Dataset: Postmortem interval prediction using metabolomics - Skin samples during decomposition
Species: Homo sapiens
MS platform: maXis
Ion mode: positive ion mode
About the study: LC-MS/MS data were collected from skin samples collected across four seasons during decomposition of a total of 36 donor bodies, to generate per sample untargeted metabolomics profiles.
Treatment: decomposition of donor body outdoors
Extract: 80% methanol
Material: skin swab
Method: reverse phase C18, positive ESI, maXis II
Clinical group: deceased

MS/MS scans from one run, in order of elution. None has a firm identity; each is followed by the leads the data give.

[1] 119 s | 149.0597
    149.060|100 [C9H9O2+ (precursor)]
    105.033|29 [C7H5O+ (loss of C2H4O)]
    121.996|4
C9H9O2+; most likely C9H8O2 as [M+H]+. No structure assigned. A better scan would help confirm this. (p = 0.80).
Ranked candidates for C9H8O2 [M+H]+: Vinyl benzoate, C=COC(=O)c1ccccc1: 0.23; 2,4-benzodioxepine, C1=c2ccccc2=COCO1: 0.04; not listed: 0.73

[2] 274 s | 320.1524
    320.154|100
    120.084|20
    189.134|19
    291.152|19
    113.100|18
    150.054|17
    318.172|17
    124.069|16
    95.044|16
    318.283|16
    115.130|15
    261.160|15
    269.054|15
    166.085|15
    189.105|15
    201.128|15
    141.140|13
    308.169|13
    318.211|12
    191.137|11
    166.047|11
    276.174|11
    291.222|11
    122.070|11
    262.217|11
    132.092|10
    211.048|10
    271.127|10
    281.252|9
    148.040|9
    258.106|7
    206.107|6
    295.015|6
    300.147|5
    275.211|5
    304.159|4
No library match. No confident formula. Mass differences fit HF to 300.147. By mass alone: 141.140 C8H17N2+.

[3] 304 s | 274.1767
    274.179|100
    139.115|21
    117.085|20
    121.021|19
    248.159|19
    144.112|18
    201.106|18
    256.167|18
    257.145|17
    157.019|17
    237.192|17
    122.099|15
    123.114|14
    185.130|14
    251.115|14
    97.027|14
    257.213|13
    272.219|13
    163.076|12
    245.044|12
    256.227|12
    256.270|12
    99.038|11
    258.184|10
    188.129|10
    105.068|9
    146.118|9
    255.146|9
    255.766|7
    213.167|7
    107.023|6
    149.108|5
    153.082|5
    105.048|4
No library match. No confident formula. Mass differences fit H2O to 256.167. By mass alone: 144.112 C6H14N3O+.

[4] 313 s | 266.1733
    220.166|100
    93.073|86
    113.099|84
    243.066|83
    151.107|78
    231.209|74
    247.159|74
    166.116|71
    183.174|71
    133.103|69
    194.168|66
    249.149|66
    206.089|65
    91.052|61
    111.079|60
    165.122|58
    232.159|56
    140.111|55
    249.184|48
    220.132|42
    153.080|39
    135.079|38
Best ion formula, uncertain: C15H24NO3+.

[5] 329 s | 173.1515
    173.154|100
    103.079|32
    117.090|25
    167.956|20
The ion is C10H21O2+. A better scan would help confirm this.

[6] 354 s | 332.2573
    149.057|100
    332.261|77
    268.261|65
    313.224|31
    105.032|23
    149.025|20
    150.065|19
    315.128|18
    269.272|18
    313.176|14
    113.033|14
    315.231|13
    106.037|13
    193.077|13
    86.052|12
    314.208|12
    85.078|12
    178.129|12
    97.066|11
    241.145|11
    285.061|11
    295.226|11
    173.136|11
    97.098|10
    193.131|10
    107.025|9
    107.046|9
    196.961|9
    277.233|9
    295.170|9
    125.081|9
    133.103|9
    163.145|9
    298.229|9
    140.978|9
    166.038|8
Best ion formula, uncertain: C21H34NO2+. Much of the strong signal is not assigned to this ion.

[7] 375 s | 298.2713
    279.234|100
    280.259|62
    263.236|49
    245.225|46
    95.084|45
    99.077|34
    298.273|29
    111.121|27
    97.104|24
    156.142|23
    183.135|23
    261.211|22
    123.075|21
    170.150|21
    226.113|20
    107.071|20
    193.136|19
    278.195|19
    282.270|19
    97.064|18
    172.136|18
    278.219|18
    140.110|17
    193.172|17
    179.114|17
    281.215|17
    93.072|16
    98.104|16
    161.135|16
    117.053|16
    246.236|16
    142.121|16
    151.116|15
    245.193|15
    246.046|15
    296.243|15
Best ion formula, uncertain: C18H36NO2+. A better scan would help confirm this. Much of the strong signal is not assigned to this ion.

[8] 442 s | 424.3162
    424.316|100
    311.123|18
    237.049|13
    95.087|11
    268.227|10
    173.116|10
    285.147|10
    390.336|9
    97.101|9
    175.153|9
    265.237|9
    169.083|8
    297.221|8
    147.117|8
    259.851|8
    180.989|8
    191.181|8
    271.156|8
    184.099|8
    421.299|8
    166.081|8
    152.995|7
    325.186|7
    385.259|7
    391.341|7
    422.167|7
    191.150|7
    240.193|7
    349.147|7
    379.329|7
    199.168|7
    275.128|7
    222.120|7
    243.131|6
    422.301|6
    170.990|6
Best ion formula, uncertain: C26H43NNaO2+. Another ion of the same compound would help confirm this.
